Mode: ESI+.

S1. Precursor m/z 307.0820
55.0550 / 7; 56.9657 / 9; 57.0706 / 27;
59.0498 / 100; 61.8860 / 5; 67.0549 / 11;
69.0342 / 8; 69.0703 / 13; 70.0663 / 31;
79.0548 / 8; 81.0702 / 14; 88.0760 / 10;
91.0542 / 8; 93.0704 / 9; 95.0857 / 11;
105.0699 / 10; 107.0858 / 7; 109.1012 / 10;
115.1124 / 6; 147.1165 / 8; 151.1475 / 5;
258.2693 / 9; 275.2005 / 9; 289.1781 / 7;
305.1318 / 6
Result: Ion formula probably C16H11N4O3+. The call may need more than this one scan. Retention time: 344 s.

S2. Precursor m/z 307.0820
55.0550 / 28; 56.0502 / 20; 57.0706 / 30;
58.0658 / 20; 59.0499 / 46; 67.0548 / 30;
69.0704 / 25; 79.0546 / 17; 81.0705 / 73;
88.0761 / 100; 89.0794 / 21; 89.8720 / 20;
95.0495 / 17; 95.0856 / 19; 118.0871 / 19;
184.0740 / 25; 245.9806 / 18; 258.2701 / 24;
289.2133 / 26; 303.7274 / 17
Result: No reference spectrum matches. Tentative formulas, best first: C16H11N4O3+ 0.12. By mass alone: 118.0871 C5H12NO2+, 95.0856 C7H11+, 88.0761 C4H10NO+, 81.0705 C6H9+, 79.0546 C6H7+, 69.0704 C5H9+, 67.0548 C5H7+, 59.0499 C3H7O+, 58.0658 C3H8N+, 57.0706 C4H9+, 56.0502 C3H6N+, 55.0550 C4H7+. Retention time: 342 s.

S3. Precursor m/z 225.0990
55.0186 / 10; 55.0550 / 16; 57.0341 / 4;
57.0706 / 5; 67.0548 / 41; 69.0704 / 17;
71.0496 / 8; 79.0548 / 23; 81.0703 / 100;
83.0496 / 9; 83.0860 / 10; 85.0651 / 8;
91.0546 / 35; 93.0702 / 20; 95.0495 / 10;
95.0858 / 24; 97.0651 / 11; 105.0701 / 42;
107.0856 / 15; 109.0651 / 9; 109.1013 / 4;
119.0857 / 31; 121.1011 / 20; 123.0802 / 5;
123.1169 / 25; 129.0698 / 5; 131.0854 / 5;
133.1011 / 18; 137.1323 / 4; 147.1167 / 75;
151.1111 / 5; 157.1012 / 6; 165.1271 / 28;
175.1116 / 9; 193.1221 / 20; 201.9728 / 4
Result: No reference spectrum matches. No confident formula. By mass alone: 119.0857 C9H11+, 107.0856 C8H11+, 105.0701 C8H9+, 95.0858 C7H11+, 93.0702 C7H9+, 91.0546 C7H7+, 83.0860 C6H11+, 81.0703 C6H9+, 79.0548 C6H7+, 69.0704 C5H9+, 67.0548 C5H7+, 57.0706 C4H9+, 55.0550 C4H7+, 55.0186 C3H3O+. Retention time: 344 s.

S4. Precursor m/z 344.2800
55.0550 / 7 "C4H7+"; 57.0705 / 6 "C4H9+"; 67.0548 / 28 "C5H7+";
79.0547 / 23 "C6H7+"; 81.0704 / 31 "C6H9+"; 91.0546 / 18 "C7H7+";
93.0703 / 33 "C7H9+"; 95.0859 / 23 "C7H11+"; 105.0700 / 7 "C8H9+";
107.0860 / 19 "C8H11+"; 109.1014 / 9 "C8H13+"; 117.0699 / 5 "C9H9+";
119.0854 / 9 "C9H11+"; 121.1007 / 36 "C9H13+"; 131.0856 / 19 "C10H11+";
133.1013 / 10 "C10H13+"; 134.9929 / 4; 135.1167 / 20 "C10H15+";
145.1017 / 8 "C11H13+"; 147.1159 / 7 "C11H15+"; 149.1325 / 5 "C11H17+";
157.1011 / 5 "C12H13+"; 166.0268 / 4; 171.1161 / 5 "C13H15+";
184.0740 / 4; 241.2323 / 5; 255.1735 / 6;
263.2006 / 20 "C17H27O2+"; 273.1845 / 56; 291.1950 / 100;
309.2053 / 60
Result: Ion formula probably C19H38NO4+. A better scan would help confirm this. Retention time: 345 s.

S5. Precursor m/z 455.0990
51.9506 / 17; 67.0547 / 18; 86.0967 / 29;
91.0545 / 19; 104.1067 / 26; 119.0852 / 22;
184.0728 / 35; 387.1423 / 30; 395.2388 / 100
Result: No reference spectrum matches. No confident formula. By mass alone: 104.1067 C5H14NO+, 91.0545 C7H7+, 86.0967 C5H12N+, 67.0547 C5H7+. Retention time: 340 s.

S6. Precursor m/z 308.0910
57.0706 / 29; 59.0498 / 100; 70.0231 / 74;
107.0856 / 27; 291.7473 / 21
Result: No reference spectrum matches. No confident formula. By mass alone: 107.0856 C8H11+, 59.0498 C3H7O+, 57.0706 C4H9+. Retention time: 346 s.

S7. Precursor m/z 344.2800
55.0549 / 6 "C4H7+"; 67.0548 / 22 "C5H7+"; 69.0706 / 4 "C5H9+";
79.0546 / 27 "C6H7+"; 81.0704 / 31 "C6H9+"; 83.0858 / 5 "C6H11+";
85.0288 / 6 "C4H5O2+"; 89.0601 / 6; 91.0545 / 15 "C7H7+";
93.0704 / 30 "C7H9+"; 95.0860 / 27 "C7H11+"; 105.0702 / 14 "C8H9+";
107.0858 / 22 "C8H11+"; 109.1015 / 6 "C8H13+"; 119.0852 / 8 "C9H11+";
121.1011 / 26 "C9H13+"; 131.0854 / 16 "C10H11+"; 133.1014 / 17 "C10H13+";
135.1167 / 24 "C10H15+"; 145.1007 / 5 "C11H13+"; 147.1165 / 6 "C11H15+";
161.1308 / 6; 163.1117 / 6 "C11H15O+"; 175.1112 / 5 "C12H15O+";
177.1271 / 4 "C12H17O+"; 184.0732 / 4; 227.1796 / 5 "C17H23+";
245.1908 / 7 "C17H25O+"; 255.1734 / 7; 258.1485 / 5;
263.1996 / 18 "C17H27O2+"; 273.1846 / 50; 291.1947 / 100;
309.2054 / 58; 328.1822 / 6
Result: Ion formula probably C19H38NO4+. A better scan would help confirm this. Retention time: 343 s.

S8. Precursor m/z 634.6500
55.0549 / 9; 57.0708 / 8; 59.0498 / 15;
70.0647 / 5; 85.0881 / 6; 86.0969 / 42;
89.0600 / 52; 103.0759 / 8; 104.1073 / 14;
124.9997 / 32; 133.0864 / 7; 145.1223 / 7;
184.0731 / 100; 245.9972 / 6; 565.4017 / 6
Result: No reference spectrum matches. No confident formula. By mass alone: 104.1073 C5H14NO+, 89.0600 C4H9O2+, 86.0969 C5H12N+, 70.0647 C4H8N+, 59.0498 C3H7O+, 57.0708 C4H9+, 55.0549 C4H7+. Retention time: 342 s.

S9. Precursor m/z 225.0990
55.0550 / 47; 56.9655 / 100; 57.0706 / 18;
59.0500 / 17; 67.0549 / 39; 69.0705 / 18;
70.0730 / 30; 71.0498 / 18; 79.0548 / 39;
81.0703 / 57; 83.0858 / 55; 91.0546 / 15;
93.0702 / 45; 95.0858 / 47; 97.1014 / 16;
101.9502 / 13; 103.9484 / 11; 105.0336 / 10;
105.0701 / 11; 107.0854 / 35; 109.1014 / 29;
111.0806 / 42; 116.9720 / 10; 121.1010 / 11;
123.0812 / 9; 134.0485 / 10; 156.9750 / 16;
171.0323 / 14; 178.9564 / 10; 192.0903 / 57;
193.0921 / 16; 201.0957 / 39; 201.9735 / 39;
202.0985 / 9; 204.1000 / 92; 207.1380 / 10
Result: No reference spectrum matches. No confident formula. By mass alone: 109.1014 C8H13+, 105.0701 C8H9+, 95.0858 C7H11+, 93.0702 C7H9+, 91.0546 C7H7+, 83.0858 C6H11+, 81.0703 C6H9+, 79.0548 C6H7+, 69.0705 C5H9+, 67.0549 C5H7+, 59.0500 C3H7O+, 57.0706 C4H9+, 55.0550 C4H7+. Retention time: 340 s.

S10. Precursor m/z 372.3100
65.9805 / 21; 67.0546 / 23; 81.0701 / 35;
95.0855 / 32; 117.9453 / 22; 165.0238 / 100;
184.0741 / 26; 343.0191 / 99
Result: The ion is C21H42NO4+. A better scan would help confirm this. Retention time: 344 s.

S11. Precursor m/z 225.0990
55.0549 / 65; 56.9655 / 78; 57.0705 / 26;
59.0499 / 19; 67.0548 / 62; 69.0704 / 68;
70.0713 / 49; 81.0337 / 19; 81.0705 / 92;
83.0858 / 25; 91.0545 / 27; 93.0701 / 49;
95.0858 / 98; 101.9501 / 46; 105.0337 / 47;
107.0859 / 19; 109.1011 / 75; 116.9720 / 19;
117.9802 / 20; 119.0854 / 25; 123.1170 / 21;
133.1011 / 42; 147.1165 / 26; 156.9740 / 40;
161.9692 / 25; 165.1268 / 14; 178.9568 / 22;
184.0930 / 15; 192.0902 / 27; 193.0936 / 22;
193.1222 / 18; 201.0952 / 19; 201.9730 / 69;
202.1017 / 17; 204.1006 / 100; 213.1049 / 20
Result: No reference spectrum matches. No confident formula. By mass alone: 107.0859 C8H11+, 95.0858 C7H11+, 93.0701 C7H9+, 91.0545 C7H7+, 83.0858 C6H11+, 81.0705 C6H9+, 69.0704 C5H9+, 67.0548 C5H7+, 59.0499 C3H7O+, 57.0705 C4H9+, 55.0549 C4H7+. Retention time: 342 s.

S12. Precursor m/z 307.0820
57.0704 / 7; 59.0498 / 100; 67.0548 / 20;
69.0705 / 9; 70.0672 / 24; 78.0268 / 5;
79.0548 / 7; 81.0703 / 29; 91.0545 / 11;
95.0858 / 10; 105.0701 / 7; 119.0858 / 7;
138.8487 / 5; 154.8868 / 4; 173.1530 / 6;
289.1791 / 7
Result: Ion formula probably C16H11N4O3+. The call may need more than this one scan. Retention time: 345 s.

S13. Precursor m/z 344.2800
55.0550 / 7 "C4H7+"; 67.0548 / 29 "C5H7+"; 69.0704 / 9 "C5H9+";
79.0547 / 25 "C6H7+"; 81.0703 / 31 "C6H9+"; 83.0859 / 7 "C6H11+";
91.0545 / 15 "C7H7+"; 93.0703 / 38 "C7H9+"; 95.0858 / 29 "C7H11+";
105.0702 / 11 "C8H9+"; 107.0857 / 16 "C8H11+"; 109.1014 / 12 "C8H13+";
117.0698 / 5 "C9H9+"; 119.0856 / 13 "C9H11+"; 121.1012 / 33 "C9H13+";
131.0858 / 13 "C10H11+"; 133.1010 / 12 "C10H13+"; 135.1166 / 23 "C10H15+";
145.1012 / 14 "C11H13+"; 147.1165 / 8 "C11H15+"; 149.0958 / 6 "C10H13O+";
157.1011 / 6 "C12H13+"; 159.1169 / 7 "C12H15+"; 161.0959 / 5 "C11H13O+";
163.1115 / 6 "C11H15O+"; 171.1164 / 6 "C13H15+"; 175.1119 / 8 "C12H15O+";
193.1221 / 5; 227.1790 / 8 "C17H23+"; 237.1632 / 5;
245.1893 / 6 "C17H25O+"; 255.1748 / 13; 263.2000 / 24 "C17H27O2+";
273.1844 / 56; 291.1949 / 100; 309.2057 / 57
Result: The ion is C19H38NO4+. A better scan would help confirm this. Retention time: 341 s.

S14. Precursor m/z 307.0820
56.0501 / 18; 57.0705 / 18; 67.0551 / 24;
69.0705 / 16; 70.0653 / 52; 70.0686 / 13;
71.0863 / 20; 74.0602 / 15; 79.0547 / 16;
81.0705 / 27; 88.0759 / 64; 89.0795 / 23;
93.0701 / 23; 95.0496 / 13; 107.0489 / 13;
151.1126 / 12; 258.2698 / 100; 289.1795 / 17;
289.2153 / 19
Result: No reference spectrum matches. No confident formula. By mass alone: 93.0701 C7H9+, 88.0759 C4H10NO+, 81.0705 C6H9+, 79.0547 C6H7+, 74.0602 C3H8NO+, 71.0863 C5H11+, 70.0653 C4H8N+, 69.0705 C5H9+, 67.0551 C5H7+, 57.0705 C4H9+, 56.0501 C3H6N+. Retention time: 340 s.

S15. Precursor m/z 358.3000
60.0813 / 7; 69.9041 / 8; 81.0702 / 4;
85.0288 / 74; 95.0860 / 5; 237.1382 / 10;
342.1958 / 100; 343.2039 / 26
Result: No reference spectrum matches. No confident formula. By mass alone: 85.0288 C4H5O2+, 60.0813 C3H10N+. Retention time: 345 s.

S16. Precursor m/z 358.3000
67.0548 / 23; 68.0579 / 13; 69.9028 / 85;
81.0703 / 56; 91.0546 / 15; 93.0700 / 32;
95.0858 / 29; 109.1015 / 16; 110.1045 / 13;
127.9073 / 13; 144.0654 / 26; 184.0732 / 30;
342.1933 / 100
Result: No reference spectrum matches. No confident formula. By mass alone: 109.1015 C8H13+, 95.0858 C7H11+, 93.0700 C7H9+, 91.0546 C7H7+, 81.0703 C6H9+, 67.0548 C5H7+. Retention time: 343 s.

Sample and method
Species: Papio
MS platform: Q Exactive
Preparation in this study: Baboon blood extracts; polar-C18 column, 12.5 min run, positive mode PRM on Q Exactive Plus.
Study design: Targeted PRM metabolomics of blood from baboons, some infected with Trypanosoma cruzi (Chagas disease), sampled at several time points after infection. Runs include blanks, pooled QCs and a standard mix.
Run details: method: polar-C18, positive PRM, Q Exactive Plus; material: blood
Data set: Massive UTEP BB Pos PRM 04192019
Accession: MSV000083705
